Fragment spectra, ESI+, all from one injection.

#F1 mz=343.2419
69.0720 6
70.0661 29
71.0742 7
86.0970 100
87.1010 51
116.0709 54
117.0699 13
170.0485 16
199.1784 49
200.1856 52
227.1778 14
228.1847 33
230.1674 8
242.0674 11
Tentatively Ile-Ile-Pro, CCC(C)C(N)C(=O)NC(C(=O)N1CCCC1C(=O)O)C(C)CC or a related isomer (C17H31N3O4, [M+H]+). Class: Carboxylic acids and derivatives. The selected precursor is its M+1 isotope peak. Confidence 0.52. Elutes at 8.1 min.

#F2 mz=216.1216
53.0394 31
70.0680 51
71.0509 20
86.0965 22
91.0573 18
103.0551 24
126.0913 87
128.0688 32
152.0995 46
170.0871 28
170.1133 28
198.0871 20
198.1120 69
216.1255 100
Neutral losses: H2O to 198.1120. Fragments with one fitting formula: 86.0965 C5H12N+. Elutes at 8.1 min.

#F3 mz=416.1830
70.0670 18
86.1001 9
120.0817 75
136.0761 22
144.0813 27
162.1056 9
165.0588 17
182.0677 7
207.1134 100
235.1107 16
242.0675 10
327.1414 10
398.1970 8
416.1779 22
Tentative composition C21H26N3O6+. Confidence 0.57. Elutes at 8.1 min.
Candidates for C21H25N3O6 [M+H]+, with the chance of each: Ser-Phe-Tyr, NC(CO)C(=O)NC(Cc1ccccc1)C(=O)NC(Cc1ccc(O)cc1)C(=O)O: 22%; Phe-Ser-Tyr, NC(Cc1ccccc1)C(=O)NC(CO)C(=O)NC(Cc1ccc(O)cc1)C(=O)O: 7%; Tyr-Ala-Tyr, CC(NC(=O)C(N)Cc1ccc(O)cc1)C(=O)NC(Cc1ccc(O)cc1)C(=O)O: 4%; Phe-Tyr-Ser, NC(Cc1ccccc1)C(=O)NC(Cc1ccc(O)cc1)C(=O)NC(CO)C(=O)O: 3%; something else: 64%
Peak assignments: 120.0817: C8H10N+; 136.0761: C8H10NO+; 144.0813: C10H10N+; 207.1134: C11H15N2O2+; 235.1107: C17H15O+; 242.0675: C10H12NO6+; 416.1779: C21H26N3O6+ precursor

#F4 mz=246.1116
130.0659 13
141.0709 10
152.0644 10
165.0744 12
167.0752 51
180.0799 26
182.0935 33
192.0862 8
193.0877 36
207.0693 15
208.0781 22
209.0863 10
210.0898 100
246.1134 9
Composition C14H16NO3+; not identified further. Elutes at 8.1 min.

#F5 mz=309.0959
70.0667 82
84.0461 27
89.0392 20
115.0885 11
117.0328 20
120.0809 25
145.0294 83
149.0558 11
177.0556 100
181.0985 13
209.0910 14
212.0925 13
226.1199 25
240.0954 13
Neutral losses: C5H8O4 to 177.0556. Fragments with one fitting formula: 120.0809 C8H10N+, 89.0392 C7H5+. Elutes at 8.1 min.

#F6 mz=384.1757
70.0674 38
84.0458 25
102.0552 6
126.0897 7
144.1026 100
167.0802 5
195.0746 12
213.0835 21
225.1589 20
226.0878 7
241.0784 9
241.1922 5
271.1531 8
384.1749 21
Tentative composition C17H26N3O7+. Confidence 0.79. Elutes at 8.1 min.
Peak assignments: 102.0552: C4H8NO2+; 144.1026: C7H14NO2+; 225.1589: C12H21N2O2+; 226.0878: C14H12NO2+; 271.1531: C14H23O5+; 384.1749: C17H26N3O7+ precursor

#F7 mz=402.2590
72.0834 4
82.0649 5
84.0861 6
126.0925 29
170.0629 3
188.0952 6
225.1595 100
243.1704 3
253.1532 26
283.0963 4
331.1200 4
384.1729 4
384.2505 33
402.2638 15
Tentative composition C19H36N3O6+. Confidence 0.69. Elutes at 8.1 min.
Peak assignments: 82.0649: C5H8N+; 126.0925: C7H12NO+; 225.1595: C12H21N2O2+; 253.1532: C13H21N2O3+; 384.2505: C19H34N3O5+; 402.2638: C19H36N3O6+ precursor

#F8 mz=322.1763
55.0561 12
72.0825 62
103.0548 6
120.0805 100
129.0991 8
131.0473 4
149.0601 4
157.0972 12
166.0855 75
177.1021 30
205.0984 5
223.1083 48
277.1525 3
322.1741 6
[M+H]+ of C16H23N3O4; probably Val-Gly-Phe, CC(C)C(N)C(=O)NCC(=O)NC(Cc1ccccc1)C(=O)O or a near isomer. Class: Polypeptides. Confidence 0.71. Elutes at 8.3 min.
Candidates for C16H23N3O4 [M+H]+, with the chance of each: Val-Gly-Phe, CC(C)C(N)C(=O)NCC(=O)NC(Cc1ccccc1)C(=O)O: 71%; something else: 29%
Peak assignments: 103.0548: C8H7+; 120.0805: C8H10N+; 157.0972: C7H13N2O2+; 166.0855: C9H12NO2+; 177.1021: C10H13N2O+; 205.0984: C11H13N2O2+; 223.1083: C11H15N2O3+; 322.1741: C16H24N3O4+ precursor

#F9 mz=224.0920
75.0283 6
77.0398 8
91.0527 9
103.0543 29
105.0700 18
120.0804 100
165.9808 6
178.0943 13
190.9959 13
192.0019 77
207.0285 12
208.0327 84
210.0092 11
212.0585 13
Fragments with one fitting formula: 120.0804 C8H10N+, 105.0700 C8H9+, 103.0543 C8H7+, 77.0398 C6H5+. Elutes at 8.3 min.

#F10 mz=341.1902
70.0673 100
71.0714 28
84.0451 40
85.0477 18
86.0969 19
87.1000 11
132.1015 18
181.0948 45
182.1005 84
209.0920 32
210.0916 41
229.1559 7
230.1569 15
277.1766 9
Tentative composition C16H26N3O5+. The selected precursor is its M+1 isotope peak. Elutes at 8.3 min.

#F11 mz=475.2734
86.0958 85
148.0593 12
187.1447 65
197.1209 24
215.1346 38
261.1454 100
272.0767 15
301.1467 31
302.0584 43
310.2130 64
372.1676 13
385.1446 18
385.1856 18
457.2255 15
Tentative composition C21H39N4O8+. This scan alone may not settle the call. Confidence 0.54. Elutes at 8.3 min.
Peak assignments: 86.0958: C5H12N+; 187.1447: C9H19N2O2+; 197.1209: C14H15N+•; 261.1454: C11H21N2O5+; 272.0767: C11H14NO7+; 310.2130: C16H28N3O3+; 372.1676: C17H26NO8+; 385.1856: C19H29O8+

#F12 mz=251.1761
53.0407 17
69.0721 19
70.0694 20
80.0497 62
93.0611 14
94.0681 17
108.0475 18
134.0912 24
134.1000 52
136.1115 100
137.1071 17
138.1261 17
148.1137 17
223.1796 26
Fragments with one fitting formula: 137.1071 C8H13N2+, 80.0497 C5H6N+. Elutes at 8.3 min.

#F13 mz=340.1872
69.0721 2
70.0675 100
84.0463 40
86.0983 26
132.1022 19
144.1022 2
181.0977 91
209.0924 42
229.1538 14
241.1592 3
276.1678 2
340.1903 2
Composition C16H26N3O5+; not identified further. Confidence 1.00. Elutes at 8.4 min.
Peak assignments: 132.1022: C6H14NO2+; 181.0977: C9H13N2O2+; 209.0924: C10H13N2O3+; 229.1538: C11H21N2O3+; 340.1903: C16H26N3O5+ precursor

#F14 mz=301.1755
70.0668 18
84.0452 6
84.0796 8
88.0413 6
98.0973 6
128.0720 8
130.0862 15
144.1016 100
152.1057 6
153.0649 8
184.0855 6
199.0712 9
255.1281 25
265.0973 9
C14H25N2O5+; most likely C14H24N2O5 as [M+H]+. No structure assigned. Class: Carboxylic acids and derivatives. This scan alone may not settle the call. Confidence 0.82. Elutes at 8.4 min.
Peak assignments: 84.0452: C4H6NO+; 84.0796: C5H10N+; 98.0973: C6H12N+; 130.0862: C6H12NO2+; 144.1016: C7H14NO2+; 153.0649: C7H9N2O2+; 199.0712: C8H11N2O4+

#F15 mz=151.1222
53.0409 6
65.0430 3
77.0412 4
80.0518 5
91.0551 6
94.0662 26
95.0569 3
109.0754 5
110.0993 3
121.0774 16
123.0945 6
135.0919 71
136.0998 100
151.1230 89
[M+H]+ of C9H14N2; best candidate, uncertain: 2-ethyl-3,5,6-trimethylpyrazine, CCc1nc(C)c(C)nc1C. Class: Diazines. Confidence 0.57. Elutes at 8.4 min.
Candidates for C9H14N2 [M+H]+, with the chance of each: 2-ethyl-3,5,6-trimethylpyrazine, CCc1nc(C)c(C)nc1C: 57%; Diethylmethyl pyrazine, CCc1ncc(C)nc1CC: 6%; something else: 37%
Peak assignments: 91.0551: C7H7+; 94.0662: C6H8N+; 109.0754: C6H9N2+; 135.0919: C8H11N2+; 136.0998: C8H12N2+•; 151.1230: C9H15N2+ precursor

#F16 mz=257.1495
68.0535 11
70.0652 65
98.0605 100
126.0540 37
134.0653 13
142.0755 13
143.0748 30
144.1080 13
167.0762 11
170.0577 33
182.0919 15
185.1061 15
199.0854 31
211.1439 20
C12H21N2O4+; most likely C12H20N2O4 as [M+H]+. No structure assigned. Class: Carboxylic acids and derivatives. This scan alone may not settle the call. Confidence 0.87. Elutes at 8.4 min.
Peak assignments: 70.0652: C4H8N+; 98.0605: C5H8NO+; 126.0540: C6H8NO2+; 170.0577: C8H10O4+•; 185.1061: C12H13N2+; 199.0854: C9H13NO4+•; 211.1439: C11H19N2O2+

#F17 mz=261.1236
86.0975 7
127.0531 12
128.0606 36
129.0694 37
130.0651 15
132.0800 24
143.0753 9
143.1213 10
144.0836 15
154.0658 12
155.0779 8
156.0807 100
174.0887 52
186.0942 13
Tentative composition C14H17N2O3+. This spectrum alone may not be enough to confirm it. Confidence 0.61. Elutes at 8.4 min.
Peak assignments: 86.0975: C5H12N+; 127.0531: C10H7+; 129.0694: C10H9+; 130.0651: C9H8N+; 132.0800: C9H10N+; 154.0658: C11H8N+; 156.0807: C11H10N+

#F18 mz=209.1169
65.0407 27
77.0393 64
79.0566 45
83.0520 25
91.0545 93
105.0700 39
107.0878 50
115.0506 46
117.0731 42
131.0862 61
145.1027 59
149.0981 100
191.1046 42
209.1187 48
Composition C12H17O3+; not identified further. This scan alone may not settle the call. Much of the strong signal is not assigned to this ion. Elutes at 8.4 min.

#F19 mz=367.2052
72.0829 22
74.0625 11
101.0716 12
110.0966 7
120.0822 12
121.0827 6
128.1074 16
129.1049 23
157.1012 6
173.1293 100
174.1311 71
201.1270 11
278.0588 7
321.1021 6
Fragments with one fitting formula: 157.1012 C12H13+, 110.0966 C7H12N+, 101.0716 C4H9N2O+. Elutes at 8.4 min.

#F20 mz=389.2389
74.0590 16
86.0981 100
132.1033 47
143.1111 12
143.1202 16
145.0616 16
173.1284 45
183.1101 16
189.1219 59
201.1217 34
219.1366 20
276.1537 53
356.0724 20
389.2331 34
Tentative composition C17H33N4O6+. This scan alone may not settle the call. Elutes at 8.4 min.

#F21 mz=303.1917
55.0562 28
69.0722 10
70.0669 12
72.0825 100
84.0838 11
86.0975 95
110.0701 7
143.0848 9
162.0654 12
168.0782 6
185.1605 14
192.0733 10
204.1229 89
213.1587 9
C14H27N2O5+; most likely C14H26N2O5 as [M+H]+. No structure assigned. Elutes at 8.4 min.

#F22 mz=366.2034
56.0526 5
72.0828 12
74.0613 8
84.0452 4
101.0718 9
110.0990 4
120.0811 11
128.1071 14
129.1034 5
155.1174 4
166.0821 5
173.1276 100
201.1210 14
Tentatively Thr-Val-Phe, CC(C)C(NC(=O)C(N)C(C)O)C(=O)NC(Cc1ccccc1)C(=O)O or a related isomer (C18H27N3O5, [M+H]+). Class: Polypeptides. Confidence 0.53. Elutes at 8.4 min.
Candidates for C18H27N3O5 [M+H]+, with the chance of each: Thr-Val-Phe, CC(C)C(NC(=O)C(N)C(C)O)C(=O)NC(Cc1ccccc1)C(=O)O: 53%; something else: 47%
Peak assignments: 101.0718: C4H9N2O+; 120.0811: C8H10N+; 128.1071: C7H14NO+; 129.1034: C6H13N2O+; 166.0821: C4H12N3O4+; 173.1276: C8H17N2O2+

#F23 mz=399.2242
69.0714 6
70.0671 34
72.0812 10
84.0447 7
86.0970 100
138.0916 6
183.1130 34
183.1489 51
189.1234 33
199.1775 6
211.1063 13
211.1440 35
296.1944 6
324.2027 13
C18H31N4O6+; most likely C18H30N4O6 as [M+H]+. No structure assigned. Class: Polypeptides. Confidence 0.84. Elutes at 8.4 min.
Peak assignments: 72.0812: C4H10N+; 84.0447: C4H6NO+; 86.0970: C5H12N+; 138.0916: C8H12NO+; 183.1130: C9H15N2O2+; 183.1489: C10H19N2O+; 189.1234: C8H17N2O3+; 211.1063: C10H15N2O3+; 211.1440: C11H19N2O2+

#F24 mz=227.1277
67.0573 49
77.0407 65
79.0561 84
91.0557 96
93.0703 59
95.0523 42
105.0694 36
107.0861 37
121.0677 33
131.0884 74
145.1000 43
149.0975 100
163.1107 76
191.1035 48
Composition C12H19O4+; not identified further. This scan alone may not settle the call. Much of the strong signal is not assigned to this ion. Elutes at 8.5 min.

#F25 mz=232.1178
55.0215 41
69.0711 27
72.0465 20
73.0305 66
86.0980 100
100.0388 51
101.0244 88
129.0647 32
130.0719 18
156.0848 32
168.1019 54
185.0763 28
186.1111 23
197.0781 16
C10H18NO5+; most likely C10H17NO5 as [M+H]+. No structure assigned. Much of the strong signal is not assigned to this ion. Elutes at 8.5 min.

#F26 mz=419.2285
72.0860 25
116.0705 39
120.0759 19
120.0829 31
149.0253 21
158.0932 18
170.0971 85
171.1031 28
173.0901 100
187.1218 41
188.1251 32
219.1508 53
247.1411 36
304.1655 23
Tentative composition C21H31N4O5+. Confidence 0.67. Elutes at 8.5 min.
Candidates for C21H30N4O5 [M+H]+, with the chance of each: CC(C)C(NC(=O)C(N)Cc1ccccc1)C(=O)NCC(=O)N1CCCC1C(=O)O (in silico): 5%; CC(C)C(N)C(=O)NC(Cc1ccccc1)C(=O)NCC(=O)N1CCCC1C(=O)O (in silico): 4%; CCCC(N)C(=O)NC(Cc1ccccc1)C(=O)NCC(=O)N1CCCC1C(=O)O (in silico): 3%; something else: 88%
Peak assignments: 116.0705: C5H10NO2+; 120.0759: C3H10N3O2+; 158.0932: C6H12N3O2+; 170.0971: C12H12N+; 187.1218: C12H15N2+; 219.1508: C13H19N2O+; 247.1411: C9H19N4O4+; 304.1655: C16H22N3O3+

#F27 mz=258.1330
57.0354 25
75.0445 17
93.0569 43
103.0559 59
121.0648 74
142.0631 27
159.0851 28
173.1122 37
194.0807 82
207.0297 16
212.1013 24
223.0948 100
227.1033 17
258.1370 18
Neutral losses: H2O + NH3 to 223.0948. Fragments with one fitting formula: 75.0445 C3H7O2+. Elutes at 8.5 min.

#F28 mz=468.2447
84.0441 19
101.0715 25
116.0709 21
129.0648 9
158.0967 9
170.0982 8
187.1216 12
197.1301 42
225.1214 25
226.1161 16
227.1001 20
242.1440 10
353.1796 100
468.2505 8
Fragments with one fitting formula: 158.0967 C11H12N+, 116.0709 C5H10NO2+, 101.0715 C4H9N2O+, 84.0441 C4H6NO+. Elutes at 8.6 min.

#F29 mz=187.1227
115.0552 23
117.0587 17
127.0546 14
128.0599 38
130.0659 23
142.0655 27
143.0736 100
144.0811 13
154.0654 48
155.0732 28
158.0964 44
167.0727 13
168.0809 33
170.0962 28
[M+H]+ of C12H14N2; best candidate, uncertain: Tetrahydroharman, CC1NCCc2c1[nH]c1ccccc21. Confidence 0.60. Elutes at 8.6 min.
Candidates for C12H14N2 [M+H]+, with the chance of each: Tetrahydroharman, CC1NCCc2c1[nH]c1ccccc21: 60%; 1-methyl-2,3,4,5-tetrahydro-1H-pyrido[4,3-b]indole, CC1NCCc2[nH]c3ccccc3c21: 6%; something else: 34%
Peak assignments: 115.0552: C9H7+; 127.0546: C10H7+; 130.0659: C9H8N+; 142.0655: C10H8N+; 143.0736: C10H9N+•; 144.0811: C10H10N+; 155.0732: C11H9N+•; 158.0964: C11H12N+; 170.0962: C12H12N+

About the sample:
Source given for the study: vinegar
Instrument: Agilent 5977B,  TripleTOF5600
Sample metadata: material: commercial vinegar
Data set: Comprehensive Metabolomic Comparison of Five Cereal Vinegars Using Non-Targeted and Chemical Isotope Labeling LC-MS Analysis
